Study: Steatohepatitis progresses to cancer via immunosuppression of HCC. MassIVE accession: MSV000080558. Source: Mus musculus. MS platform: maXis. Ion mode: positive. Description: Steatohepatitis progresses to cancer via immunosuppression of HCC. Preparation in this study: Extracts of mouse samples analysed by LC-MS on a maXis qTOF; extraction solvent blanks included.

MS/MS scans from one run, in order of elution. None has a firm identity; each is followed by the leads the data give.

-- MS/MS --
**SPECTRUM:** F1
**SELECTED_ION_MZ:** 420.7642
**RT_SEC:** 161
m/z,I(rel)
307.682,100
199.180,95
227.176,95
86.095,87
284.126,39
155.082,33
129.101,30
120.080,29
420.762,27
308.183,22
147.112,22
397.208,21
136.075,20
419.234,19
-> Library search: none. Formula: undetermined. Low-mass fragments fit 155.082 C7H11N2O2+, 86.095 C5H12N+. Often a marker: 86.095 (leucine or isoleucine immonium); isomers are possible.

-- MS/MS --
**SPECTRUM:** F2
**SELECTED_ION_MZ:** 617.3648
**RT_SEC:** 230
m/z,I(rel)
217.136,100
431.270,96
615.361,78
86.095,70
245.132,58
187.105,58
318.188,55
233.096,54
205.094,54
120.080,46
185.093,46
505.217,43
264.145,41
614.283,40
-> C31H49N6O7+; most likely C31H48N6O7 as [M+H]+. No structure assigned. A better scan would help confirm this. Estimated probability 0.83.
Annotated peaks: 120.080 C8H10N+ | 233.096 C17H13O+ | 245.132 C19H17+ | 431.270 C28H35N2O2+ (loss of C3H14N4O5)

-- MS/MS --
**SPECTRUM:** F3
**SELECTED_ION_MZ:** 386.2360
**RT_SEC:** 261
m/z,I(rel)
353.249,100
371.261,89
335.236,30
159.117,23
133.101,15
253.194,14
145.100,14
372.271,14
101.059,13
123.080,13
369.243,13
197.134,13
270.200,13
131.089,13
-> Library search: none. Formula: undetermined. Low-mass fragments fit 159.117 C12H15+, 145.100 C11H13+, 133.101 C10H13+, 123.080 C8H11O+.

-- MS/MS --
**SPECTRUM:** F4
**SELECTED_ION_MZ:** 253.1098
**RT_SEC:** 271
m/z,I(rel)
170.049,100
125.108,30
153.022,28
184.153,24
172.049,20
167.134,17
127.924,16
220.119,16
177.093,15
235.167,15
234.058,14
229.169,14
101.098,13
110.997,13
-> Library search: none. Formula: undetermined.

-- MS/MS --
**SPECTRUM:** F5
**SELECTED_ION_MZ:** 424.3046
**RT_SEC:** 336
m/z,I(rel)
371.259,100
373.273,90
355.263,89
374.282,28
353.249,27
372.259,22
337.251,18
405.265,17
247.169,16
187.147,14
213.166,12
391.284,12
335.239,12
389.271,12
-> Best ion formula, uncertain: C24H42NO5+. A better scan would help confirm this.

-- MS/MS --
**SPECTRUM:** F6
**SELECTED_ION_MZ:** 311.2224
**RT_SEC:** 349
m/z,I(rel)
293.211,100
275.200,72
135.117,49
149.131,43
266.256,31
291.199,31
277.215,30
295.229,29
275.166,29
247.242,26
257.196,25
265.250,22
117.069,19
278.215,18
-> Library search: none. Formula: undetermined. Mass differences fit H2O to 293.211, 2 H2O to 275.200.

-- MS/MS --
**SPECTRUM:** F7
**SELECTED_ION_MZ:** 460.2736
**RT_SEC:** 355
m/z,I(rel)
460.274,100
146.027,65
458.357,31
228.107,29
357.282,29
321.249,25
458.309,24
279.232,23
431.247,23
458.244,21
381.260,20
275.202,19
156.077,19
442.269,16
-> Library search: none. Formula: undetermined.

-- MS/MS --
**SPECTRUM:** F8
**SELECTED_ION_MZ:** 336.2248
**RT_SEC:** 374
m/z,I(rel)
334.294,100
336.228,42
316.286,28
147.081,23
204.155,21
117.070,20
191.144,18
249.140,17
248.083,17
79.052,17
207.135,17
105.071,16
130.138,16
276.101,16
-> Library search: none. Formula: undetermined. Low-mass fragments fit 117.070 C9H9+.

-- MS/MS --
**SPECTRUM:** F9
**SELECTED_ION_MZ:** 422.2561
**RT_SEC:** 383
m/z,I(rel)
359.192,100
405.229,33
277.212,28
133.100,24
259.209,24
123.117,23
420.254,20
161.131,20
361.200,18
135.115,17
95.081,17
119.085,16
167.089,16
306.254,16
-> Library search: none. Formula: undetermined. Mass differences fit NH3 to 405.229. Low-mass fragments fit 123.117 C9H15+, 119.085 C9H11+.

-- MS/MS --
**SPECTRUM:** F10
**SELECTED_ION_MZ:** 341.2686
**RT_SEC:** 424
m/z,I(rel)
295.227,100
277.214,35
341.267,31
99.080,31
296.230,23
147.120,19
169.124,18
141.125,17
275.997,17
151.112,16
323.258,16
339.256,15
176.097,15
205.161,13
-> Best ion formula, uncertain: C20H37O4+.

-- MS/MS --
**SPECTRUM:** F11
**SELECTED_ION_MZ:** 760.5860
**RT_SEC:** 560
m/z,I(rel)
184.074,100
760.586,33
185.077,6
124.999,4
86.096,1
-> Composition C42H83NO8P+; not identified further. A better scan would help confirm this.

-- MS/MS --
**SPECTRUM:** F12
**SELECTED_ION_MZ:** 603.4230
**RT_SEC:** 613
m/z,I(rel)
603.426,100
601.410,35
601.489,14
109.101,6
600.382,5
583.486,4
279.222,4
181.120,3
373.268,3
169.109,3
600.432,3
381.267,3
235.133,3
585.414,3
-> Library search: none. Formula: undetermined. Low-mass fragments fit 109.101 C8H13+.

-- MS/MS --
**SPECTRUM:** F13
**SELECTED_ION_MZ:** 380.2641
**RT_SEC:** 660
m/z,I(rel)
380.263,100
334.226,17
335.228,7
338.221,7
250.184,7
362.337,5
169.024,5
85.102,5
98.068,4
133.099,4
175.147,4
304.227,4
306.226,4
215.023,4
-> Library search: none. Formula: undetermined. Low-mass fragments fit 85.102 C6H13+.

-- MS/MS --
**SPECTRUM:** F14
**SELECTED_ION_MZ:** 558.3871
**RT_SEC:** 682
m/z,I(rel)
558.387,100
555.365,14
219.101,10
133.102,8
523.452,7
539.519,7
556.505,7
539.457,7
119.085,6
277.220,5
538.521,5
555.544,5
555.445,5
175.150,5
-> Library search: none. Formula: undetermined. Low-mass fragments fit 119.085 C9H11+.

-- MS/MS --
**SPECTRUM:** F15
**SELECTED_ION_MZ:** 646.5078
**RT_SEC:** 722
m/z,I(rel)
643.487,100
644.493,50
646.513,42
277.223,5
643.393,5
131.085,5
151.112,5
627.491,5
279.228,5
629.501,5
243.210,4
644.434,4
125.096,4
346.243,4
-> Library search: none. Formula: undetermined. Low-mass fragments fit 151.112 C10H15O+, 131.085 C10H11+.

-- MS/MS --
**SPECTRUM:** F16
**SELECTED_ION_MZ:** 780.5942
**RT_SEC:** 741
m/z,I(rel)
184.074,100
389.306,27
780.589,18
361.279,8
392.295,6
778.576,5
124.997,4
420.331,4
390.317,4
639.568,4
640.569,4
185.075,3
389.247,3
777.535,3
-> Composition C45H83NO7P+; not identified further. A better scan would help confirm this.

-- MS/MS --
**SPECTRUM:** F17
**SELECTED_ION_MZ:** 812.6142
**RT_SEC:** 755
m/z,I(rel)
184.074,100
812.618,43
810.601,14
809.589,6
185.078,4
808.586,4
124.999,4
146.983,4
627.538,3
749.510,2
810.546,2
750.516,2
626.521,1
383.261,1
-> C46H87NO8P+; most likely C46H86NO8P as [M+H]+. No structure assigned. Likely class: Glycerophospholipids. A better scan would help confirm this. Estimated probability 0.90.
Annotated peaks: 184.074 C5H15NO4P+ | 812.618 C46H87NO8P+ (precursor)

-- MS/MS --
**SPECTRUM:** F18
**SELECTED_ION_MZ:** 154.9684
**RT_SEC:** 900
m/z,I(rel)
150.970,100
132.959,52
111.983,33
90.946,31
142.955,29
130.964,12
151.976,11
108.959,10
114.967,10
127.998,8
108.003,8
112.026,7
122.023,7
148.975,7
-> Reads as inorganic or metal-containing ion. Estimated probability 0.65.
